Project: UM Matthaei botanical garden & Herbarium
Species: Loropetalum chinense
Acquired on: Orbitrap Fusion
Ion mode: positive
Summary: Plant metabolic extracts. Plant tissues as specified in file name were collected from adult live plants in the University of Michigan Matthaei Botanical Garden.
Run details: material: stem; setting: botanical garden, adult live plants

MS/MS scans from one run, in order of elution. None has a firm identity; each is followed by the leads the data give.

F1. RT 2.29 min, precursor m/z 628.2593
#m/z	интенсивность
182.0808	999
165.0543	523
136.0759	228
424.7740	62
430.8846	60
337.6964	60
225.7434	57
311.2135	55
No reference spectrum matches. Ranked ion formulas (unconfirmed): C29H42NO14+, score 0.72. If right, neutral C29H38O14, [M+NH4]+. Assuming C29H42NO14+: fragment formulas: 182.0808 C9H12NO3+, 165.0543 C9H9O3+.

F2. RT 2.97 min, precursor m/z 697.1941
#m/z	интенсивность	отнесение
697.1929	999	C29H38NaO18+ (precursor)
535.1422	532	C23H28NaO13+ (C6H10O5 lost)
510.5713	72
670.8625	66
137.8510	54
Ion formula probably C29H38NaO18+. Estimated probability 0.86.

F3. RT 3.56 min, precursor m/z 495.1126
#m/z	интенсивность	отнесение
321.0600	999	C15H13O8+ (C7H10O5 lost)
303.0493	493	C15H11O7+ (C7H12O6 lost)
495.1095	215	C22H23O13+ (precursor)
275.0545	106	C14H11O6+
249.0397	67	C12H9O6+
321.0224	53
273.0368	53
482.7170	46
153.0188	42	C7H5O4+
252.9897	41
Ion formula probably C22H23O13+. Estimated probability 0.78.

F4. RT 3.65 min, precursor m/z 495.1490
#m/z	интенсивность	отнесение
207.0648	999	C11H11O4+
333.0962	503	C17H17O7+ (C6H10O5 lost)
315.0851	185
Ion C23H27O12+, likely [M+H]+ of C23H26O12; structure open. Estimated probability 0.90.
Ranked candidates for C23H26O12 [M+H]+: COc1cc(C2CC(=O)c3c(O)cc(OC4OC(CO)C(O)C(O)C4O)cc3O2)cc(OC)c1O (0.07) | Peruvianoside II, COc1cc(C2CC(=O)c3c(cc(O)cc3OC3OC(CO)C(O)C(O)C3O)O2)cc(OC)c1O (0.06) | not listed (0.87)

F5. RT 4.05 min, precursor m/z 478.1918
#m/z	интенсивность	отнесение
85.0288	999	C4H5O2+
129.0545	803	C6H9O3+
133.0494	639	C5H9O4+
115.0390	626	C5H7O3+
147.0649	360	C6H11O4+
71.0497	340	C4H7O+
149.0959	279	C10H13O+
107.0493	259	C7H7O+
97.0287	234	C5H5O2+
153.0544	185	C8H9O3+
Ion C20H32NO12+, likely [M+NH4]+ of C20H28O12; structure open. This scan alone may not settle the call. Estimated probability 0.91.
Ranked candidates for C20H28O12 [M+NH4]+: COc1cc(CCCO)cc(OC)c1OC1OC(COC(=O)CC(=O)O)C(O)C(O)C1O (in silico) (0.12) | not listed (0.88)

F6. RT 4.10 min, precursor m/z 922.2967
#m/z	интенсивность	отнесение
315.0704	999	C13H15O9+
153.0180	768	C7H5O4+
171.0285	257	C7H7O5+
297.0602	217	C13H13O8+
127.0388	45	C6H7O3+
Ion formula probably C42H52NO22+. Estimated probability 0.65.

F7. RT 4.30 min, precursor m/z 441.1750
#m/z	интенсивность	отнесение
153.0180	999	C7H5O4+
279.1219	259	C15H19O5+ (C6H10O5 lost)
261.1114	132	C15H17O4+ (C6H12O6 lost)
183.0291	90	C8H7O5+
171.0293	60	C7H7O5+
99.0811	59	C6H11O+
315.0741	59
109.1016	57	C8H13+
441.1725	53	C21H29O10+ (precursor)
71.0499	47	C4H7O+
Ion formula probably C21H29O10+. Another ion of the same compound would help confirm this. Estimated probability 0.62.

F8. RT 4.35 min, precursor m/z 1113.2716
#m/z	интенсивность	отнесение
469.1119	999
343.0804	556	C18H15O7+
331.0805	288	C17H15O7+
451.1027	265	C24H19O9+
303.0843	172	C14H16NaO6+
493.1164	123	C17H26NaO15+
631.1667	83	C30H31O15+
315.0858	82	C17H15O6+
289.0708	76	C15H13O6+
355.0803	72	C19H15O7+
Ion formula probably C49H54NaO28+. Another ion of the same compound would help confirm this. Estimated probability 0.59.

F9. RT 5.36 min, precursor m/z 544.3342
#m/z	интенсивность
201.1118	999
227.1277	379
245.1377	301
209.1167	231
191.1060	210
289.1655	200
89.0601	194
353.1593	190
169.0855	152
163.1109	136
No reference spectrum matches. Formula: undetermined. Low-mass fragments fit 89.0601 C4H9O2+.

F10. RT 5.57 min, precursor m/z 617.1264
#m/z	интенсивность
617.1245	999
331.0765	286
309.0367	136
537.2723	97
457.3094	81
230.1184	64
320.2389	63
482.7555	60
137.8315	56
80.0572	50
Tentatively Tiliroside, O=C(C=Cc1ccc(O)cc1)OCC1OC(Oc2c(-c3ccc(O)cc3)oc3cc(O)cc(O)c3c2=O)C(O)C(O)C1O or a related isomer (C30H26O13, [M+Na]+).

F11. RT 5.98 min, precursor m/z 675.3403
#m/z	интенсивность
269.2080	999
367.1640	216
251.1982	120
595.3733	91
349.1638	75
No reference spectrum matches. Formula: undetermined.

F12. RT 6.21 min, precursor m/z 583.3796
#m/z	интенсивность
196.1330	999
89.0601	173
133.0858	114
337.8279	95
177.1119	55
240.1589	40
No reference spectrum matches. Ranked ion formulas (unconfirmed): C27H55N2O11+, score 0.20. Low-mass fragments fit 133.0858 C6H13O3+, 89.0601 C4H9O2+.

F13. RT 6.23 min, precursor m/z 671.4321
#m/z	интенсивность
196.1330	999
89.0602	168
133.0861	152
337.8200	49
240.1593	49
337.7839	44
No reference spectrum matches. Ranked ion formulas (unconfirmed): C31H63N2O13+, score 0.22. Low-mass fragments fit 133.0861 C6H13O3+, 89.0602 C4H9O2+.

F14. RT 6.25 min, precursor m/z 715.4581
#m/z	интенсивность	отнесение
196.1329	999	C11H18NO2+
133.0855	175	C6H13O3+
89.0602	126	C4H9O2+
337.8057	76
240.1586	41	C13H22NO3+
Ion formula probably C33H67N2O14+. Another ion of the same compound would help confirm this. Estimated probability 0.66.
